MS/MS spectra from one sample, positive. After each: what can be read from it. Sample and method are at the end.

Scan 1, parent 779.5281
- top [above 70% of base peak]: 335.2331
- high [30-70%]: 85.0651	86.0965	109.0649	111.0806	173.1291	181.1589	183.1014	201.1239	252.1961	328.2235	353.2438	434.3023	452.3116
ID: By mass alone: 173.1291 C8H17N2O2+, 111.0806 C7H11O+, 109.0649 C7H9O+, 86.0965 C5H12N+, 85.0651 C5H9O+. No confident formula. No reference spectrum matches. Elutes at 10.5 min.

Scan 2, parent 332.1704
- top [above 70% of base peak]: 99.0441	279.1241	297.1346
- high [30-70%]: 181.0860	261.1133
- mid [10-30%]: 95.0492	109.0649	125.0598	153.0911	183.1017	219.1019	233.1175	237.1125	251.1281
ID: Ion C15H26NO7+, likely [M+NH4]+ of C15H22O7; structure open. Confidence 1.00. Elutes at 3.9 min.
Fragment ions: 297.1346 = C15H21O6+ loss of H2O + NH3; 261.1133 = C15H17O4+ loss of H9NO3; 251.1281 = C14H19O4+ loss of CH7NO3; 237.1125 = C13H17O4+ loss of C2H9NO3; 233.1175 = C14H17O3+ loss of CH9NO4; 219.1019 = C13H15O3+; 183.1017 = C10H15O3+; 181.0860 = C10H13O3+; 109.0649 = C7H9O+; 99.0441 = C5H7O2+; 95.0492 = C6H7O+

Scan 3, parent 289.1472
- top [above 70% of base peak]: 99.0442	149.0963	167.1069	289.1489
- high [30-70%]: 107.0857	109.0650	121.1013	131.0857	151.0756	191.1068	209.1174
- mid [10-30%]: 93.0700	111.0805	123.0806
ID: Formula candidates: C14H25O4S+ (100% of fragment height). The first would be C14H24O4S as [M+H]+. If C14H25O4S+: main product ions: 209.1174 C12H17O3+, 191.1068 C12H15O2+, 151.0756 C9H11O2+, 131.0857 C10H11+, 111.0805 C7H11O+, 109.0650 C7H9O+, 107.0857 C8H11+, 99.0442 C5H7O2+, 93.0700 C7H9+. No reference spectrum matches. Elutes at 1.0 min.

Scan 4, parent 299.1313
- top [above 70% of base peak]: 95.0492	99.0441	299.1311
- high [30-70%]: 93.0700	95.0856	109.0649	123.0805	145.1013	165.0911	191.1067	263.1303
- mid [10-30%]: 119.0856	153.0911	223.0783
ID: Ion formula probably C15H23O4S+. Confidence 0.64. Elutes at 3.7 min.
Fragment ions: 299.1311 = C15H23O4S+ precursor; 223.0783 = C12H15O2S+ loss of C3H8O2; 191.1067 = C12H15O2+; 119.0856 = C9H11+; 109.0649 = C7H9O+; 99.0441 = C5H7O2+; 95.0856 = C7H11+; 95.0492 = C6H7O+; 93.0700 = C7H9+

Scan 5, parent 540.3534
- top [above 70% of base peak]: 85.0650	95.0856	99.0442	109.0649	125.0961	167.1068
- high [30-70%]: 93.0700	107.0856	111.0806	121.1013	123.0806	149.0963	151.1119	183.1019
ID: Ion C29H50NO8+, likely [M+NH4]+ of C29H46O8; structure open. Confidence 0.89. Elutes at 10.7 min.
Fragment ions: 183.1019 = C10H15O3+; 151.1119 = C10H15O+; 111.0806 = C7H11O+; 109.0649 = C7H9O+; 107.0856 = C8H11+; 99.0442 = C5H7O2+; 95.0856 = C7H11+; 93.0700 = C7H9+; 85.0650 = C5H9O+

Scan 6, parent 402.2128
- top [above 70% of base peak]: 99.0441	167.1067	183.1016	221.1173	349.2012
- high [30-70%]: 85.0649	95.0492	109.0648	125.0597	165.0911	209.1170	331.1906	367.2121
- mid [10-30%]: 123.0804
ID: Ion C19H32NO8+, likely [M+NH4]+ of C19H28O8; structure open. Confidence 0.78. Elutes at 5.2 min.
Fragment ions: 221.1173 = C13H17O3+; 209.1170 = C12H17O3+; 183.1016 = C10H15O3+; 109.0648 = C7H9O+; 99.0441 = C5H7O2+; 95.0492 = C6H7O+; 85.0649 = C5H9O+

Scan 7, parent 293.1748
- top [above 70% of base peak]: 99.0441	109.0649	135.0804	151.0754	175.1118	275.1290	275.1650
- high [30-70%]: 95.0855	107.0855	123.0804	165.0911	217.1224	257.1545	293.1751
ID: Composition C17H25O4+; not identified further. Confidence 1.00. Elutes at 5.8 min.
Fragment ions: 293.1751 = C17H25O4+ precursor; 275.1650 = C17H23O3+ loss of H2O; 257.1545 = C17H21O2+ loss of 2 H2O; 217.1224 = C14H17O2+ loss of C3H8O2; 175.1118 = C12H15O+; 151.0754 = C9H11O2+; 109.0649 = C7H9O+; 107.0855 = C8H11+; 99.0441 = C5H7O2+; 95.0855 = C7H11+

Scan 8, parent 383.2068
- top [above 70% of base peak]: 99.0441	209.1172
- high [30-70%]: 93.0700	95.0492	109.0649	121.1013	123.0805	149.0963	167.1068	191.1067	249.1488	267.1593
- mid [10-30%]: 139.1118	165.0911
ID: Ion C20H31O7+, likely [M+H]+ of C20H30O7; structure open. Confidence 0.87. Elutes at 5.0 min.
Fragment ions: 267.1593 = C15H23O4+; 249.1488 = C15H21O3+; 209.1172 = C12H17O3+; 191.1067 = C12H15O2+; 139.1118 = C9H15O+; 109.0649 = C7H9O+; 99.0441 = C5H7O2+; 95.0492 = C6H7O+; 93.0700 = C7H9+

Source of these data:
Source given for the study: environmental samples
Instrument: Q Exactive
Study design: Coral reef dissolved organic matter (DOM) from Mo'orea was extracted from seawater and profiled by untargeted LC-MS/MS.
Material: seawater DOM (PPL extract)
Setting: coral reef, Mo'orea
Method: Q Exactive LC-MS/MS, PPL extract
Study: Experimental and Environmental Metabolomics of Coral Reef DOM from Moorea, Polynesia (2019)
